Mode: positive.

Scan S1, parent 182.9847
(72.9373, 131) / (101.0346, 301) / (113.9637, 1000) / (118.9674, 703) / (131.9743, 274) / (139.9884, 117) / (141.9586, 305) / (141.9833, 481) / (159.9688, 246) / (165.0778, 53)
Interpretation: Reads as inorganic or metal-containing ion. (p = 0.80). tR 574 s.

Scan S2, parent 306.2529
(67.0545, 76) = C5H7+ / (69.0701, 66) = C5H9+ / (83.0856, 110) = C6H11+ / (90.9768, 76) / (95.0856, 241) = C7H11+ / (109.1011, 129) = C8H13+ / (158.8159, 65) / (224.1996, 85) / (232.8206, 65) / (306.2539, 1000) = precursor
Interpretation: Best ion formula, uncertain: C18H32N3O+. (p = 0.83). tR 575 s.
Ranked candidates for C18H31N3O [M+H]+: 0.13 CC(CC1CC2=C(CC1(C)C)C(C)(C)CCC2)=NNC(N)=O; 0.06 NC1=NC(CCC2CCCCC2)(CC2CCCCC2)C(=O)N1; 0.81 other

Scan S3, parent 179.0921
(56.0134, 188) = C2H2NO+ / (95.0603, 121) = C5H7N2+ (loss of C3H4N2O) / (97.0395, 256) = C4H5N2O+ (loss of C4H6N2) / (113.9636, 118) / (137.0691, 136) / (137.0820, 1000) = C6H9N4+ (loss of C2H2O) / (138.0653, 99) = C6H8N3O+ (loss of C2H3N) / (152.0817, 140) = C7H10N3O+ (loss of HCN) / (155.9747, 446) / (179.0927, 599) = precursor
Interpretation: Best ion formula, uncertain: C8H11N4O+. (p = 0.80). tR 575 s.

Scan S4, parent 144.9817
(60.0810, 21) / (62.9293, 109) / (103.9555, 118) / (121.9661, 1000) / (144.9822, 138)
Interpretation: Reads as inorganic or metal-containing ion. (p = 0.80). tR 575 s.

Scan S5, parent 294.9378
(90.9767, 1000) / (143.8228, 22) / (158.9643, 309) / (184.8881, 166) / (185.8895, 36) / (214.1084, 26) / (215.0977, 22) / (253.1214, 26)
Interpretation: Reads as inorganic or metal-containing ion. (p = 0.80). tR 578 s.

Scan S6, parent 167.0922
(109.0762, 23) / (124.0741, 24) / (124.0872, 78) = C6H10N3+ (loss of HNCO) / (125.0822, 1000) = C5H9N4+ (loss of C2H2O) / (125.9644, 29) / (142.9670, 156) / (143.9666, 120) / (150.1023, 52) / (167.0924, 211) = precursor
Interpretation: Likely formula C7H10N4O ([M+H]+, ion C7H11N4O+). (p = 0.80). tR 578 s.

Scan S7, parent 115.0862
(56.0498, 26) = C3H6N+ (loss of C2H5NO) / (58.0654, 222) = C3H8N+ (loss of C2H3NO) / (87.0917, 145) = C4H11N2+ (loss of CO) / (115.0866, 1000) = precursor
Interpretation: Tentatively 1,3-Dimethyl-2-imidazolidinone, CN1CCN(C)C1=O (C5H10N2O, [M+H]+). (p = 0.68). tR 578 s.
Ranked candidates for C5H10N2O [M+H]+: 0.68 1,3-Dimethyl-2-imidazolidinone, CN1CCN(C)C1=O; 0.07 1-methylpiperazin-2-one, CN1CCNCC1=O; 0.25 other

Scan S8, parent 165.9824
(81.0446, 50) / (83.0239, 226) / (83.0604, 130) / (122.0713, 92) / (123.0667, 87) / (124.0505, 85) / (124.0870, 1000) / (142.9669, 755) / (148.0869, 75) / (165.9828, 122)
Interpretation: No confident match or formula. tR 579 s.

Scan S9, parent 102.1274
(56.0498, 6) / (58.0654, 47) = C3H8N+ (loss of C3H8) / (59.0606, 23) / (60.0446, 161) / (61.0480, 11) / (72.0808, 20) = C4H10N+ (loss of C2H6) / (74.0964, 132) = C4H12N+ (loss of C2H4) / (102.1277, 1000) = precursor
Interpretation: Ion formula C6H16N+; adduct and structure open. Class: Organonitrogen compounds. (p = 0.99). tR 580 s.

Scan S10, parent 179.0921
(56.0135, 267) = C2H2NO+ / (95.0603, 137) = C5H7N2+ (loss of C3H4N2O) / (97.0396, 318) = C4H5N2O+ (loss of C4H6N2) / (110.0717, 78) = C5H8N3+ (loss of C3H3NO) / (113.9638, 84) / (137.0822, 1000) = C6H9N4+ (loss of C2H2O) / (138.0657, 85) = C6H8N3O+ (loss of C2H3N) / (152.0817, 70) = C7H10N3O+ (loss of HCN) / (155.9746, 247) / (179.0927, 598) = precursor
Interpretation: Best ion formula, uncertain: C8H11N4O+. (p = 0.80). tR 582 s.

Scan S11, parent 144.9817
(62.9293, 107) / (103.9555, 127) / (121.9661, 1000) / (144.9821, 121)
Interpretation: Reads as inorganic or metal-containing ion. (p = 0.80). tR 582 s.

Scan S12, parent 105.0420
(55.0183, 122) / (63.0232, 20) / (64.0160, 1000) = C2H3NNa+ (loss of C2H3N) / (64.0186, 203) = C4H2N+ (loss of H4NNa) / (78.0339, 29) / (79.0291, 35) / (105.0448, 208)
Interpretation: Ion formula C4H6N2Na+; adduct and structure open. A better scan would help confirm this. (p = 0.91). tR 583 s.

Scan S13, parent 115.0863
(56.0499, 25) = C3H6N+ (loss of C2H5NO) / (58.0654, 203) = C3H8N+ (loss of C2H3NO) / (87.0917, 143) = C4H11N2+ (loss of CO) / (115.0866, 1000) = precursor
Interpretation: Tentatively 1,3-Dimethyl-2-imidazolidinone, CN1CCN(C)C1=O (C5H10N2O, [M+H]+). (p = 0.68). tR 584 s.
Ranked candidates for C5H10N2O [M+H]+: 0.68 1,3-Dimethyl-2-imidazolidinone, CN1CCN(C)C1=O; 0.07 1-methylpiperazin-2-one, CN1CCNCC1=O; 0.25 other

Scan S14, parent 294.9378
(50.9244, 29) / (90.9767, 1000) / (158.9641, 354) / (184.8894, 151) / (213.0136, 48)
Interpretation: Reads as inorganic or metal-containing ion. (p = 0.80). tR 584 s.

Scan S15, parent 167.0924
(83.0605, 24) / (109.0759, 25) / (124.0870, 104) = C6H10N3+ (loss of HNCO) / (125.0822, 1000) = C5H9N4+ (loss of C2H2O) / (125.9641, 30) / (142.9670, 172) / (143.9669, 126) / (150.1024, 39) / (167.0925, 177) = precursor
Interpretation: Likely formula C7H10N4O ([M+H]+, ion C7H11N4O+). (p = 0.80). tR 584 s.

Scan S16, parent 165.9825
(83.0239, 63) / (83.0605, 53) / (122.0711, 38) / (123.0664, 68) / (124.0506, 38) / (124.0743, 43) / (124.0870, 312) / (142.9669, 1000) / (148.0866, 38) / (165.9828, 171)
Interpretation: Unknown. tR 585 s.

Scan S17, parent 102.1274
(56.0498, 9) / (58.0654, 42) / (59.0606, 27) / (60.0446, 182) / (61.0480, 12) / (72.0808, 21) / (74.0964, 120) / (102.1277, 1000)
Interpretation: Ion formula C6H16N+; adduct and structure open. tR 586 s.

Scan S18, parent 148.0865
(64.9274, 88) / (66.0340, 178) = C4H4N+ (loss of C4H6N2) / (67.0292, 514) = C3H3N2+ (loss of C5H7N) / (106.0399, 119) = C5H4N3+ (loss of C3H6) / (107.0604, 333) = C6H7N2+ (loss of C2H3N) / (108.0683, 74) = C6H8N2+• / (120.0558, 68) = C6H6N3+ (loss of C2H4) / (123.9644, 555) / (124.9683, 77) / (148.0868, 1000) = precursor
Interpretation: Ion formula C8H10N3+; adduct and structure open. (p = 0.93). tR 586 s.

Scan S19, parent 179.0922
(56.0134, 247) = C2H2NO+ / (95.0605, 144) = C5H7N2+ (loss of C3H4N2O) / (96.0556, 94) = C4H6N3+ (loss of C4H5NO) / (97.0397, 283) = C4H5N2O+ (loss of C4H6N2) / (113.9638, 162) / (137.0821, 1000) = C6H9N4+ (loss of C2H2O) / (138.0657, 125) = C6H8N3O+ (loss of C2H3N) / (152.0819, 166) = C7H10N3O+ (loss of HCN) / (155.9747, 363) / (179.0927, 694) = precursor
Interpretation: Best ion formula, uncertain: C8H11N4O+. (p = 0.80). tR 588 s.

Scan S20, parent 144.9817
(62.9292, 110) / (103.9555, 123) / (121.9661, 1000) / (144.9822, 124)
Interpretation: Reads as inorganic or metal-containing ion. (p = 0.80). tR 588 s.

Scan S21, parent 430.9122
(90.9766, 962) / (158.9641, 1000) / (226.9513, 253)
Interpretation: Reads as salt cluster ion (C6H6O12Na7+). (p = 0.84). tR 589 s.

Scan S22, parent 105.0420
(55.0182, 111) / (64.0160, 1000) = C2H3NNa+ (loss of C2H3N) / (64.0185, 191) = C4H2N+ (loss of H4NNa) / (78.0338, 38) / (79.0290, 39) / (105.0447, 203)
Interpretation: Best ion formula, uncertain: C4H6N2Na+. A better scan would help confirm this. (p = 0.87). tR 589 s.

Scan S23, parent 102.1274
(58.0654, 41) = C3H8N+ (loss of C3H8) / (59.0606, 18) / (60.0446, 180) / (61.0480, 12) / (72.0808, 20) = C4H10N+ (loss of C2H6) / (74.0964, 134) = C4H12N+ (loss of C2H4) / (102.1277, 1000) = precursor
Interpretation: Ion formula C6H16N+; adduct and structure open. Class: Organonitrogen compounds. (p = 0.99). tR 592 s.

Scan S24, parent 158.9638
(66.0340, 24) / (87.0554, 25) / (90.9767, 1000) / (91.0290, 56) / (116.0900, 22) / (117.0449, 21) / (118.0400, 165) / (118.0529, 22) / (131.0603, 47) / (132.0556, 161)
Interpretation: Not annotated. tR 593 s.

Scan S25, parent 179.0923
(56.0134, 322) = C2H2NO+ / (95.0603, 146) = C5H7N2+ (loss of C3H4N2O) / (97.0397, 386) = C4H5N2O+ (loss of C4H6N2) / (102.9481, 128) / (113.9639, 100) / (137.0822, 1000) = C6H9N4+ (loss of C2H2O) / (137.9641, 143) / (138.0661, 102) = C6H8N3O+ (loss of C2H3N) / (155.9747, 823) / (179.0928, 605) = precursor
Interpretation: Best ion formula, uncertain: C8H11N4O+. (p = 0.80). tR 594 s.

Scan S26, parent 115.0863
(56.0498, 25) = C3H6N+ (loss of C2H5NO) / (58.0654, 216) = C3H8N+ (loss of C2H3NO) / (87.0917, 142) = C4H11N2+ (loss of CO) / (115.0866, 1000) = precursor
Interpretation: Tentatively 1,3-Dimethyl-2-imidazolidinone, CN1CCN(C)C1=O (C5H10N2O, [M+H]+). (p = 0.68). tR 595 s.
Ranked candidates for C5H10N2O [M+H]+: 0.68 1,3-Dimethyl-2-imidazolidinone, CN1CCN(C)C1=O; 0.07 1-methylpiperazin-2-one, CN1CCNCC1=O; 0.25 other

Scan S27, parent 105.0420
(55.0182, 102) / (64.0158, 1000) = C2H3NNa+ (loss of C2H3N) / (78.0337, 37) / (79.0291, 50) / (105.0448, 179)
Interpretation: Ion formula C4H6N2Na+; adduct and structure open. A better scan would help confirm this. (p = 0.91). tR 596 s.

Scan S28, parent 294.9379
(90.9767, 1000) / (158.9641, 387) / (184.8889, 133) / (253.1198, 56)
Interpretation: Reads as inorganic or metal-containing ion. (p = 0.80). tR 596 s.

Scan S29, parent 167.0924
(83.0605, 26) / (109.0761, 39) / (124.0870, 86) = C6H10N3+ (loss of HNCO) / (125.0822, 1000) = C5H9N4+ (loss of C2H2O) / (142.9670, 116) / (143.9666, 81) / (150.1023, 58) / (167.0927, 193) = precursor
Interpretation: Likely formula C7H10N4O ([M+H]+, ion C7H11N4O+). (p = 0.80). tR 597 s.

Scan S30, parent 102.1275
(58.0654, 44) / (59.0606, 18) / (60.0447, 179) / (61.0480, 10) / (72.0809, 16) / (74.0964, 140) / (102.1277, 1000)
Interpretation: Ion formula C6H16N+; adduct and structure open. tR 598 s.

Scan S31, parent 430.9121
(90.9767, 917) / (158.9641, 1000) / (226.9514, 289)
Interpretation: Reads as salt cluster ion (C6H6O12Na7+). (p = 0.84). tR 598 s.

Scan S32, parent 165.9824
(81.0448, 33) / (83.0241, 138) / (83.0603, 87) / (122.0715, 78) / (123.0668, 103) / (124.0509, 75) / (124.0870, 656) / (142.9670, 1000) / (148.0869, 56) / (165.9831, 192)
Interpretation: Unknown. tR 599 s.

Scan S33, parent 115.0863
(56.0498, 22) = C3H6N+ (loss of C2H5NO) / (58.0654, 210) = C3H8N+ (loss of C2H3NO) / (87.0917, 138) = C4H11N2+ (loss of CO) / (115.0866, 1000) = precursor
Interpretation: Tentatively 1,3-Dimethyl-2-imidazolidinone, CN1CCN(C)C1=O (C5H10N2O, [M+H]+). (p = 0.68). tR 600 s.
Ranked candidates for C5H10N2O [M+H]+: 0.68 1,3-Dimethyl-2-imidazolidinone, CN1CCN(C)C1=O; 0.07 1-methylpiperazin-2-one, CN1CCNCC1=O; 0.25 other

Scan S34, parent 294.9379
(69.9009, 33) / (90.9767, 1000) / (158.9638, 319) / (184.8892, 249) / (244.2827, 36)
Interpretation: Reads as inorganic or metal-containing ion. (p = 0.80). tR 602 s.

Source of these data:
Source: Equus quagga boehmi
Instrument: Q Exactive
Material: feces
Method: LC-MS/MS, Q Exactive, DDA
Extract: 50% methanol
Study: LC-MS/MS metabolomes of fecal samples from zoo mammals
Tags: Feces
Accession: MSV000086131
